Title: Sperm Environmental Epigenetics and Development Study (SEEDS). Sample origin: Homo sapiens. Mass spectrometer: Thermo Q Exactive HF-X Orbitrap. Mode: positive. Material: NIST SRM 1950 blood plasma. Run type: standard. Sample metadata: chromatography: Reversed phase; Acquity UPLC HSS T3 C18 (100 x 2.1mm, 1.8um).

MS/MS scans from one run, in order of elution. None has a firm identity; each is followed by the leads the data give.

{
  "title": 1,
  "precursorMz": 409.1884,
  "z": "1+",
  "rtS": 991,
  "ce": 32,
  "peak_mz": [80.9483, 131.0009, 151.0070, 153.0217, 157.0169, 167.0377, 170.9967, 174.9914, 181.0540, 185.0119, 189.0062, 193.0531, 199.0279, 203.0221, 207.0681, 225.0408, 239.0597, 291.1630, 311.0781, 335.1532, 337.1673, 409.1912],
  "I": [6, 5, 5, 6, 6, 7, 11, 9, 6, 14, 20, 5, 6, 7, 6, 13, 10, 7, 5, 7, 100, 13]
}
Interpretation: Reads as metal adduct ion. Confidence 0.52.

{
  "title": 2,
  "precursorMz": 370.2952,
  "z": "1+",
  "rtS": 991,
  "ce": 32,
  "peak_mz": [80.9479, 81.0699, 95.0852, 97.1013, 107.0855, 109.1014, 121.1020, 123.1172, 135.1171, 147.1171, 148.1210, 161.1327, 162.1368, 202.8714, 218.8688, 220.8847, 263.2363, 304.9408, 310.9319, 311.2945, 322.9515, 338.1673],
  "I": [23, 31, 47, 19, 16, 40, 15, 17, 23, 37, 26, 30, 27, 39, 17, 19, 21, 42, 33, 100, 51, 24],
  "label": ["", "C6H9+", "C7H11+", "C7H13+", "C8H11+", "C8H13+", "C9H13+", "C9H15+", "C10H15+", "C11H15+", "", "C12H17+", "", "", "", "", "C18H31O+ (C3H9NO3 lost)", "", "", "C20H39O2+ (CHNO2 lost)", "", ""]
}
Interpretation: Tentative composition C21H40NO4+. Confidence 0.76.

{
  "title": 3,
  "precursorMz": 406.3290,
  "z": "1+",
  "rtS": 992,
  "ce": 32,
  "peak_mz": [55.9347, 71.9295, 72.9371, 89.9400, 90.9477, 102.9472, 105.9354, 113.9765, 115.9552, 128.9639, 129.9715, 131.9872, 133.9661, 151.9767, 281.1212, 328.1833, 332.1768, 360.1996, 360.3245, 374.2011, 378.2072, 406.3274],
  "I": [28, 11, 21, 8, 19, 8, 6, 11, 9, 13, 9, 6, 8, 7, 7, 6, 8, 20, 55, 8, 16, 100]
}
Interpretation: Tentative composition C23H45NNaO3+. A better scan would help confirm this. The spectrum may be mixed.

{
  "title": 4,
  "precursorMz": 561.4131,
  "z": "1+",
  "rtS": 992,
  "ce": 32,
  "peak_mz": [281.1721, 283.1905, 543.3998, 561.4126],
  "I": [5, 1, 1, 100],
  "label": ["C14H26NaO4+", "C16H27O4+", "", "C32H58NaO6+ precursor"]
}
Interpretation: Tentative composition C32H58NaO6+. A better scan would help confirm this. Confidence 0.70.

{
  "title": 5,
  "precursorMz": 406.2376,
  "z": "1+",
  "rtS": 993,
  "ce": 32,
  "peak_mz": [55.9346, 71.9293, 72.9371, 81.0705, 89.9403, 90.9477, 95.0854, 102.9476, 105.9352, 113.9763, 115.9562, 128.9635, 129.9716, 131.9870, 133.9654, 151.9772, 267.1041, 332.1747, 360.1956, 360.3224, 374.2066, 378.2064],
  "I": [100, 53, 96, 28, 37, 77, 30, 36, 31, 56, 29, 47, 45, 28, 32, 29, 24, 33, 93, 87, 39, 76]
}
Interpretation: Likely iron adduct ion: FeC18H39N4ONa+. Confidence 0.86.

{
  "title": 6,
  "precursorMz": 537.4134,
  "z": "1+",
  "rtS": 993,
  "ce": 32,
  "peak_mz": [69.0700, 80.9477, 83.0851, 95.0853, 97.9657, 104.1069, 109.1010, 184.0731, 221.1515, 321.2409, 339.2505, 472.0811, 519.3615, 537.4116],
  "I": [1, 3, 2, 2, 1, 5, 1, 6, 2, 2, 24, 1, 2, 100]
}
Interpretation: By mass alone: 104.1069 C5H14NO+, 95.0853 C7H11+, 83.0851 C6H11+.

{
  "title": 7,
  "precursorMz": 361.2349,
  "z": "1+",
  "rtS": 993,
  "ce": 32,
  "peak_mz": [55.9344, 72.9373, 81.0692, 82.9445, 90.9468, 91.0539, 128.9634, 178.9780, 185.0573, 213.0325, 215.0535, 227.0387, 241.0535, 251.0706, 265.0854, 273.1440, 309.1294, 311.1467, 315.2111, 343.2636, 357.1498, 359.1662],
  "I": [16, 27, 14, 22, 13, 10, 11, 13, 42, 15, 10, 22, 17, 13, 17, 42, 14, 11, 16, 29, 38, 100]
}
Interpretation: Tentative composition C20H34NaO4+. A better scan would help confirm this. The spectrum may be mixed.

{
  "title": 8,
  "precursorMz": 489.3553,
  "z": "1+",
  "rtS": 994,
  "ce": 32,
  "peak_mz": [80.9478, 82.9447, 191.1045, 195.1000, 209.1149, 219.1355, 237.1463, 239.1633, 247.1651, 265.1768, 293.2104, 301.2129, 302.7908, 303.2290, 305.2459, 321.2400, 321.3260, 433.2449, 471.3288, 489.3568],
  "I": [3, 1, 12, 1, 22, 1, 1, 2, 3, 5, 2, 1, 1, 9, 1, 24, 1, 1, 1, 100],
  "label": ["", "", "C10H16NaO2+", "", "C10H18NaO3+", "C12H20NaO2+", "C12H22NaO3+", "", "", "C14H26NaO3+", "C18H29O3+ (C10H21NaO2 lost)", "", "", "C18H32NaO2+ (C10H18O3 lost)", "", "C18H34NaO3+ (C10H16O2 lost)", "", "", "", "C28H50NaO5+ precursor"]
}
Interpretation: Tentative composition C28H50NaO5+. Confidence 0.69.

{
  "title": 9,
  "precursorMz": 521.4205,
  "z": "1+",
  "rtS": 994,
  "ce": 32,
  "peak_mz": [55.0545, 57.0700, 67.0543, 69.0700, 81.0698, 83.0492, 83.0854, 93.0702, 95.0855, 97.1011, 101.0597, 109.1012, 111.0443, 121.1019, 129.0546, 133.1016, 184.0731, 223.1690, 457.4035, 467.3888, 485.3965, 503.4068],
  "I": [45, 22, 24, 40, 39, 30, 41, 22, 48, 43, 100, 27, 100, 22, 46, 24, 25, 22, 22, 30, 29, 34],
  "label": ["C4H7+", "C4H9+", "C5H7+", "C5H9+", "C6H9+", "C5H7O+", "C6H11+", "C7H9+", "C7H11+", "C7H13+", "C5H9O2+", "C8H13+", "C6H7O2+", "C9H13+", "C6H9O3+", "C10H13+", "C9H12O4+•", "C14H23O2+", "C31H53O2+ (CH2O2 + H2O lost)", "C32H51O2+ (3 H2O lost)", "", ""]
}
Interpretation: Tentative composition C32H57O5+. A better scan would help confirm this. Confidence 0.76.

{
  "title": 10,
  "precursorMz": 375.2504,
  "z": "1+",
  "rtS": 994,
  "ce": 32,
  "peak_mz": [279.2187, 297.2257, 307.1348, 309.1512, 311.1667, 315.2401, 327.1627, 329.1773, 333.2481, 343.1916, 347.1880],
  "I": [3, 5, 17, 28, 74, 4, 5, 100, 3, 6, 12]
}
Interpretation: Tentative composition C21H36NaO4+. This ion alone may not settle the call. Much of the strong signal is not assigned to this ion. The spectrum may be mixed.

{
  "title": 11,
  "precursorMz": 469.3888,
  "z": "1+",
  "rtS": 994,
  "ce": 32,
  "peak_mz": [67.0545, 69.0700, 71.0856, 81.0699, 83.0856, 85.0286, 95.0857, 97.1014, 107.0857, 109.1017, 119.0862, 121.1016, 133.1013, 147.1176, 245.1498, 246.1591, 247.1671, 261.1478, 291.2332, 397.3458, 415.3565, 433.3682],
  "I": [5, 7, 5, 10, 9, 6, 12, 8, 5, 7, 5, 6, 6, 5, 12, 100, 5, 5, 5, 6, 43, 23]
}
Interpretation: Losses from the precursor: 3 H2O to 415.3565. By mass alone: 133.1013 C10H13+, 121.1016 C9H13+, 109.1017 C8H13+, 107.0857 C8H11+, 97.1014 C7H13+, 95.0857 C7H11+, 85.0286 C4H5O2+, 83.0856 C6H11+, 81.0699 C6H9+, 71.0856 C5H11+, 69.0700 C5H9+, 67.0545 C5H7+. The spectrum may be mixed.

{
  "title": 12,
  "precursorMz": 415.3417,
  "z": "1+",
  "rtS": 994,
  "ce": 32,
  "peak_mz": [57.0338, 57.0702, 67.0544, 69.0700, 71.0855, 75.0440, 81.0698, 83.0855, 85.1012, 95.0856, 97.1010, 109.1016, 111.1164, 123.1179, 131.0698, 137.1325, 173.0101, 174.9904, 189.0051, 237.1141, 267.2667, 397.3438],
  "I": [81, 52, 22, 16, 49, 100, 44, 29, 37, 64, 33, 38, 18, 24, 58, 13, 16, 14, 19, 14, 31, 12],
  "label": ["C3H5O+", "C4H9+", "C5H7+", "C5H9+", "C5H11+", "C3H7O2+", "C6H9+", "C6H11+", "C6H13+", "C7H11+", "C7H13+", "C8H13+", "C8H15+", "C9H15+", "C6H11O3+", "C10H17+", "", "", "", "", "", ""]
}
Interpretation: Tentative composition C24H47O5+.

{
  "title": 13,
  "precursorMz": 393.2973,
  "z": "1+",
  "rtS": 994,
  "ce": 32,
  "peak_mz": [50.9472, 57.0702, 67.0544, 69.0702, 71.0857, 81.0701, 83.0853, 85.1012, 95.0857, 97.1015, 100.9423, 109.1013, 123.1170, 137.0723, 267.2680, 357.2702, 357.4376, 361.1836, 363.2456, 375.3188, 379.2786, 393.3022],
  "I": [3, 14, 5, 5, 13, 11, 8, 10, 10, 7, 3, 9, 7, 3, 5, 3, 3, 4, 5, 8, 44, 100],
  "label": ["", "C4H9+", "C5H7+", "C5H9+", "C5H11+", "C6H9+", "C6H11+", "C6H13+", "C7H11+", "C7H13+", "", "C8H13+", "C9H15+", "", "C18H35O+ (C6H6O3 lost)", "", "", "", "", "", "", "C24H41O4+ precursor"]
}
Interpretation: Tentative composition C24H41O4+. Confidence 0.59.

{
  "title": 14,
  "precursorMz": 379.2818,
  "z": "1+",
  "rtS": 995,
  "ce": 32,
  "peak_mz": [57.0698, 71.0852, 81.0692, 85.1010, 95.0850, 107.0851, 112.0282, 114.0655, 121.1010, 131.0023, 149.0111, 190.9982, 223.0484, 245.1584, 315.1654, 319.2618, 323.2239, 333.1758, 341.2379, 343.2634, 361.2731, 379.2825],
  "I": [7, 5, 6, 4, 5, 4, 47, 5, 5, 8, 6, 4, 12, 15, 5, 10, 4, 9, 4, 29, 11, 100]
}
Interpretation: Tentative composition C21H40NaO4+. This ion alone may not settle the call. The spectrum may be mixed.

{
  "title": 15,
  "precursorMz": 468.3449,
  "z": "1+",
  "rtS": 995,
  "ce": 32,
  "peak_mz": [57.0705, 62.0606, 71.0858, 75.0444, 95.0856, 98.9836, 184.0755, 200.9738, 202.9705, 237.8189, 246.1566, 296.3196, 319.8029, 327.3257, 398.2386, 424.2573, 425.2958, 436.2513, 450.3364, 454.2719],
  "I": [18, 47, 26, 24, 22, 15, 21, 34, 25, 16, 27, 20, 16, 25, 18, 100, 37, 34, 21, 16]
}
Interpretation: Tentative composition C23H51NO6P+.

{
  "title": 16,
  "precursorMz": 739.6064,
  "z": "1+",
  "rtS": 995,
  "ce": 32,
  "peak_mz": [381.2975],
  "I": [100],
  "label": ["C21H42NaO4+"]
}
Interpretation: Likely the lipid MG 18:0 (C21H42O4, [2M+Na]+). This ion alone may not settle the call. Confidence 0.76.

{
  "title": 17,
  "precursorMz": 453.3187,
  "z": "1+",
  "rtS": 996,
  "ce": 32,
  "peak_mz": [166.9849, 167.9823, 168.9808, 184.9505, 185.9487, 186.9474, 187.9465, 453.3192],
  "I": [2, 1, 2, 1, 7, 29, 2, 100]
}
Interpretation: Ion formula C24H46NaO6+; adduct and structure open. This ion alone may not settle the call.

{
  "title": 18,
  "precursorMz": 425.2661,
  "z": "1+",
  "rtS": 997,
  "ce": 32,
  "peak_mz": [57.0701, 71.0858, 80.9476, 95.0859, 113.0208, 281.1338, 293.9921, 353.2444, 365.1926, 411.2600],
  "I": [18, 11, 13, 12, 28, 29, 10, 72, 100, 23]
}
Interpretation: Ion formula C25H38NaO4+; adduct and structure open. This ion alone may not settle the call.

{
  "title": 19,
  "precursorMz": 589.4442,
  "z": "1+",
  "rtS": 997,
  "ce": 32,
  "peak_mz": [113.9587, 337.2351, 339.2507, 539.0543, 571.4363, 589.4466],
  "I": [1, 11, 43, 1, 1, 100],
  "label": ["", "C18H34NaO4+", "C18H36NaO4+", "", "", "C34H62NaO6+ precursor"]
}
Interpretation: Tentative composition C34H62NaO6+. Confidence 0.81.

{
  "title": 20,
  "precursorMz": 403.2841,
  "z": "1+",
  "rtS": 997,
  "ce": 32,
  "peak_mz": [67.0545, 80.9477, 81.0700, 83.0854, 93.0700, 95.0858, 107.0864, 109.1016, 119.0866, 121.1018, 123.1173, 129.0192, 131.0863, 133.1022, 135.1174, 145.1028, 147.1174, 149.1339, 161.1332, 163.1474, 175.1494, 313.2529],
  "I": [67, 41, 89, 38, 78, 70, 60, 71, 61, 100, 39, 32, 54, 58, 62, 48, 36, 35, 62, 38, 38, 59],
  "label": ["C5H7+", "", "C6H9+", "C6H11+", "C7H9+", "C7H11+", "C8H11+", "C8H13+", "C9H11+", "C9H13+", "C9H15+", "C5H5O4+", "C10H11+", "C10H13+", "C10H15+", "", "C11H15+", "", "C12H17+", "C12H19+", "", "C22H33O+ (CH7NaO3 lost)"]
}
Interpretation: Likely the lipid MG 20:3 (C23H40O4, [M+Na]+). Confidence 0.75. The spectrum may be mixed.

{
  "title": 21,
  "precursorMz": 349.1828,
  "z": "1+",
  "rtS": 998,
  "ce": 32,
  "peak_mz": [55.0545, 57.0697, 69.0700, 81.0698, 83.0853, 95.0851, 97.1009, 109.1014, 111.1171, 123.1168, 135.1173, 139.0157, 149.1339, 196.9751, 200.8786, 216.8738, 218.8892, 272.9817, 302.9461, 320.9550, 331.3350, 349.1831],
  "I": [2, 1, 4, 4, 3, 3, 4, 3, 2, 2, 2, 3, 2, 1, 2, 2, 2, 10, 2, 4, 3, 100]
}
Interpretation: By mass alone: 135.1173 C10H15+, 123.1168 C9H15+, 111.1171 C8H15+, 109.1014 C8H13+, 97.1009 C7H13+, 95.0851 C7H11+, 83.0853 C6H11+, 81.0698 C6H9+, 69.0700 C5H9+, 57.0697 C4H9+, 55.0545 C4H7+. The spectrum may be mixed.

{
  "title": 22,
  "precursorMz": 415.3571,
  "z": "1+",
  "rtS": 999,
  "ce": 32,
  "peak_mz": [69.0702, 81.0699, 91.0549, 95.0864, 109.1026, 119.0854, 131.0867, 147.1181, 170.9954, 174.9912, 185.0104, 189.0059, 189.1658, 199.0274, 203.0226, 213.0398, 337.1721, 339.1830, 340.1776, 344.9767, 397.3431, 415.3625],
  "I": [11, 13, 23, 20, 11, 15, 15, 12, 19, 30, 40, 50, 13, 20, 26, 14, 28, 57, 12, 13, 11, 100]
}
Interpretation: By mass alone: 119.0854 C9H11+, 81.0699 C6H9+, 69.0702 C5H9+.
